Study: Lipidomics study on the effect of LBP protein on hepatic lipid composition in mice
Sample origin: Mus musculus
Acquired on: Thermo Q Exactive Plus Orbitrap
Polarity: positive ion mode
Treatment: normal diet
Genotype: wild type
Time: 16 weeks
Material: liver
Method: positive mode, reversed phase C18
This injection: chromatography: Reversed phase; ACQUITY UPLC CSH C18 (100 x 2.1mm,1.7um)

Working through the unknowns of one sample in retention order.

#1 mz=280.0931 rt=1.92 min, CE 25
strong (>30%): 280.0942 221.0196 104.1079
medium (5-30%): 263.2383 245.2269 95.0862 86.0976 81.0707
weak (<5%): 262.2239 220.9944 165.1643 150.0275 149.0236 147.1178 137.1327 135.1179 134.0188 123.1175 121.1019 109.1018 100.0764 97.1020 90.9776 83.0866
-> [M+Na]+ of C8H20NO6P; best candidate, uncertain: Glycero-3-phosphocholine, C[N+](C)(C)CCOP(=O)([O-])OCC(O)CO. Estimated probability 0.51. The spectrum may be mixed.
Structure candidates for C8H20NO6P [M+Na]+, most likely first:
  Glycero-3-phosphocholine, C[N+](C)(C)CCOP(=O)([O-])OCC(O)CO (0.51)
  beta-glycerylphosphocholine, C[N+](C)(C)CCOP(=O)([O-])OC(CO)CO (0.07)
  not listed (0.42)
Assigned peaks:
  81.0707: C6H9+
  86.0976: C5H12N+
  95.0862: C7H11+
  104.1079: C5H14NO+
  109.1018: C8H13+
  221.0196: C5H11NaO6P+ (C3H9N lost)
  280.0942: C8H20NNaO6P+ (precursor)

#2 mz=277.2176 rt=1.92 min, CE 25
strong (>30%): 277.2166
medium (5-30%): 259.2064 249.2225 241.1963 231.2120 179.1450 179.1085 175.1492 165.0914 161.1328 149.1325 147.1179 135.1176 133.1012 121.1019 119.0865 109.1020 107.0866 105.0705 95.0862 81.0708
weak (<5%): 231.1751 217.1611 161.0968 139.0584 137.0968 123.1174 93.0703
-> Losses from the precursor: CO to 249.2225, 2 H2O to 241.1963, CH2O2 to 231.2120. Small ions: 147.1179 C11H15+, 135.1176 C10H15+, 123.1174 C9H15+, 121.1019 C9H13+, 119.0865 C9H11+, 109.1020 C8H13+, 107.0866 C8H11+, 105.0705 C8H9+, 95.0862 C7H11+, 93.0703 C7H9+, 81.0708 C6H9+. No formula scored well. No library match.

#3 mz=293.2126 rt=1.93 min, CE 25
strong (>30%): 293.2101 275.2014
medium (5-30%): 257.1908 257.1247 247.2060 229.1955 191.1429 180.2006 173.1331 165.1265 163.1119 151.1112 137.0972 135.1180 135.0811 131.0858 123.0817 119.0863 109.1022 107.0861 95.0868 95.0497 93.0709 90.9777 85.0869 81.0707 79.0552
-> Small ions: 137.0972 C9H13O+, 135.1180 C10H15+, 123.0817 C8H11O+, 119.0863 C9H11+, 109.1022 C8H13+, 107.0861 C8H11+, 95.0868 C7H11+, 95.0497 C6H7O+, 93.0709 C7H9+, 81.0707 C6H9+, 79.0552 C6H7+. No formula scored well. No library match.

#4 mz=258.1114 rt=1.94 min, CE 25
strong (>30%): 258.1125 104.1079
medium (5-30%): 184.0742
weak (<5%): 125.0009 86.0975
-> Formula candidates: C8H21NO6P+ 0.78; C10H21KNO4+ 0.14. Under C8H21NO6P+: fragment formulas: 184.0742 C5H15NO4P+, 125.0009 C2H6O4P+, 104.1079 C5H14NO+. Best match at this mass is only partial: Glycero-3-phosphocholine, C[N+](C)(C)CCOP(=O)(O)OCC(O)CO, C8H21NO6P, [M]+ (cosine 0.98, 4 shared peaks).

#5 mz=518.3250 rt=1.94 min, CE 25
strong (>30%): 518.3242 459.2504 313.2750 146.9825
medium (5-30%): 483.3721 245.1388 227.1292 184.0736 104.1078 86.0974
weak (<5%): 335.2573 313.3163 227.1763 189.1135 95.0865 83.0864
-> Ion formula C24H50NNaO7P+; adduct and structure open.

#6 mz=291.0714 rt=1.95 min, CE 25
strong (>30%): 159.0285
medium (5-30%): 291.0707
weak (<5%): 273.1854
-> [M+Na]+ of C10H12N4O5, probably Inosine, O=c1nc[nH]c2c1ncn2C1OC(CO)C(O)C1O. Likely class: Purine nucleosides. Estimated probability 0.90.
Structure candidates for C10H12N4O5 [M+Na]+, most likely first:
  Inosine, O=c1nc[nH]c2c1ncn2C1OC(CO)C(O)C1O (0.90)
  not listed (0.10)
Assigned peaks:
  159.0285: C5H4N4NaO+
  291.0707: C10H12N4NaO5+ (precursor)

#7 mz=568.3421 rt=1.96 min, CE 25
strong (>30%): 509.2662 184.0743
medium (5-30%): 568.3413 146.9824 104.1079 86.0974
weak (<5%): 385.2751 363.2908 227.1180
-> Likely the lipid LPC 22:6 (C30H50NO7P, [M+H]+). Estimated probability 0.81.
Assigned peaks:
  86.0974: C5H12N+
  104.1079: C5H14NO+
  184.0743: C5H15NO4P+
  568.3413: C30H51NO7P+ (precursor)

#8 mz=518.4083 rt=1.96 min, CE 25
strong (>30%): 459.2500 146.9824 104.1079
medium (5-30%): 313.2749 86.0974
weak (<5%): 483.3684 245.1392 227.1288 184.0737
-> Best ion formula, uncertain: C28H56NO7+. Some main peaks are unassigned, so the spectrum may be mixed. The spectrum may be mixed.

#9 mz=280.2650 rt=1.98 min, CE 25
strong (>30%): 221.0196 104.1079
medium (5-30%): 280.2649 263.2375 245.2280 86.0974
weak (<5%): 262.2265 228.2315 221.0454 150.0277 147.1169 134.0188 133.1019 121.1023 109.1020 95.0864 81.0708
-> Best ion formula, uncertain: C18H34NO+. The spectrum may be mixed.

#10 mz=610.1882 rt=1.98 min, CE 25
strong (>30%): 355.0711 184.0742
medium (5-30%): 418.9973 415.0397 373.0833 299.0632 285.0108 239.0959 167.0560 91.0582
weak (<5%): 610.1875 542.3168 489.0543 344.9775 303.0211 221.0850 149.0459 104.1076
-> Likely siloxane background ion. Estimated probability 0.95.

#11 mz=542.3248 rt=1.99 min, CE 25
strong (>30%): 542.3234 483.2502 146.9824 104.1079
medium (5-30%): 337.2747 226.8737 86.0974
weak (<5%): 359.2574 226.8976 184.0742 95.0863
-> Ion formula C26H50NNaO7P+; adduct and structure open. Likely class: Glycerophospholipids. Estimated probability 0.99.
Assigned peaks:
  86.0974: C5H12N+
  104.1079: C5H14NO+
  146.9824: C2H5NaO4P+
  337.2747: C19H38NaO3+
  542.3234: C26H50NNaO7P+ (precursor)

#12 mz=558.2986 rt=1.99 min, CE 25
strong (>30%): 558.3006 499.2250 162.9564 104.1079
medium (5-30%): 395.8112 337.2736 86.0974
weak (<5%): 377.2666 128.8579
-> Likely the lipid LPC 18:2 (C26H50NO7P, [M+K]+). Estimated probability 0.80.
Assigned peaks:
  86.0974: C5H12N+
  104.1079: C5H14NO+
  162.9564: C2H5KO4P+
  499.2250: C23H41KO7P+ (C3H9N lost)
  558.3006: C26H50KNO7P+ (precursor)

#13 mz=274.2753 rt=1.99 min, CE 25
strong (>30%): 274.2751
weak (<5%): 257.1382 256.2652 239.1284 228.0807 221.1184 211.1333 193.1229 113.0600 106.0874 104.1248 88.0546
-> Best ion formula, uncertain: C16H36NO2+.

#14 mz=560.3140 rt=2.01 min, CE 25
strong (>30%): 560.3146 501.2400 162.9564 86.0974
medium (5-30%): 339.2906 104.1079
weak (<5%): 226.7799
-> Best ion formula, uncertain: C26H52KNO7P+. Likely class: Glycerophospholipids. Estimated probability 0.85.
Assigned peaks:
  86.0974: C5H12N+
  104.1079: C5H14NO+
  162.9564: C2H5KO4P+
  560.3146: C26H52KNO7P+ (precursor)

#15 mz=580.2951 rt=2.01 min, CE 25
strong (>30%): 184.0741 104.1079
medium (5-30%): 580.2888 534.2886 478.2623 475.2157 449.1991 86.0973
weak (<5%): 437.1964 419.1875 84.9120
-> Small ions: 104.1079 C5H14NO+, 86.0973 C5H12N+. Formula candidates: C33H42NO8+ 0.13. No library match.

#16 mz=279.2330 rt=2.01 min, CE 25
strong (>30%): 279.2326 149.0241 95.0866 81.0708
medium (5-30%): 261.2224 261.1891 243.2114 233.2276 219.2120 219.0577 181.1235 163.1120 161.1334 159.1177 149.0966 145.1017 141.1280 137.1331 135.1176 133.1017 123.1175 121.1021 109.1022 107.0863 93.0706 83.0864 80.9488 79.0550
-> Ion formula C18H31O2+; adduct and structure open. Likely class: Fatty Acyls. May be an in-source fragment. Estimated probability 1.00.
Assigned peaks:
  79.0550: C6H7+
  81.0708: C6H9+
  83.0864: C6H11+
  93.0706: C7H9+
  95.0866: C7H11+
  107.0863: C8H11+
  109.1022: C8H13+
  121.1021: C9H13+
  123.1175: C9H15+
  133.1017: C10H13+
  135.1176: C10H15+
  137.1331: C10H17+
  141.1280: C9H17O+
  145.1017: C11H13+
  149.0966: C10H13O+
  161.1334: C12H17+
  181.1235: C11H17O2+ (C7H14 lost)
  219.2120: C16H27+ (C2H4O2 lost)
  233.2276: C17H29+ (CH2O2 lost)
  279.2326: C18H31O2+ (precursor)

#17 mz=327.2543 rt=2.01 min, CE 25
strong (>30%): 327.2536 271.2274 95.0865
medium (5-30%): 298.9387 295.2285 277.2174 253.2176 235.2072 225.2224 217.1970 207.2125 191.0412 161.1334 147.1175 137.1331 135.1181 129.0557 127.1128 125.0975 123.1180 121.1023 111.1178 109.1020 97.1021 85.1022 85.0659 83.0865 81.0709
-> Losses from the precursor: CH4O to 295.2285. Small ions: 137.1331 C10H17+, 135.1181 C10H15+, 129.0557 C6H9O3+, 127.1128 C8H15O+, 125.0975 C8H13O+, 123.1180 C9H15+, 121.1023 C9H13+, 111.1178 C8H15+, 109.1020 C8H13+, 97.1021 C7H13+, 95.0865 C7H11+, 85.1022 C6H13+, 85.0659 C5H9O+, 83.0865 C6H11+, 81.0709 C6H9+. No formula scored well. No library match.

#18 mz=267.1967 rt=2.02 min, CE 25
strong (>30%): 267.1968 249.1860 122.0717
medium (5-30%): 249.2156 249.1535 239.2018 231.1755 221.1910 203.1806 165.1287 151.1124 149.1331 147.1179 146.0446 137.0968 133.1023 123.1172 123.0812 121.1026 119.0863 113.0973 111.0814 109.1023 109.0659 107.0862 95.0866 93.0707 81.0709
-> Ion formula C16H27O3+; adduct and structure open. Estimated probability 1.00.
Assigned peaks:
  81.0709: C6H9+
  93.0707: C7H9+
  95.0866: C7H11+
  107.0862: C8H11+
  109.0659: C7H9O+
  109.1023: C8H13+
  111.0814: C7H11O+
  113.0973: C7H13O+
  119.0863: C9H11+
  121.1026: C9H13+
  123.0812: C8H11O+
  123.1172: C9H15+
  133.1023: C10H13+
  137.0968: C9H13O+
  147.1179: C11H15+
  149.1331: C11H17+
  151.1124: C10H15O+
  165.1287: C11H17O+
  203.1806: C15H23+ (CH2O2 + H2O lost)
  221.1910: C15H25O+ (CH2O2 lost)
  231.1755: C16H23O+ (2 H2O lost)
  239.2018: C15H27O2+ (CO lost)
  267.1968: C16H27O3+ (precursor)

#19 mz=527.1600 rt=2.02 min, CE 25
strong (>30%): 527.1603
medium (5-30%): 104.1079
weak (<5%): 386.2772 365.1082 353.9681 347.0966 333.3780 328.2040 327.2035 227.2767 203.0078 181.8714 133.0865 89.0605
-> Ion formula C18H32NaO16+; adduct and structure open. A better scan would help confirm this.
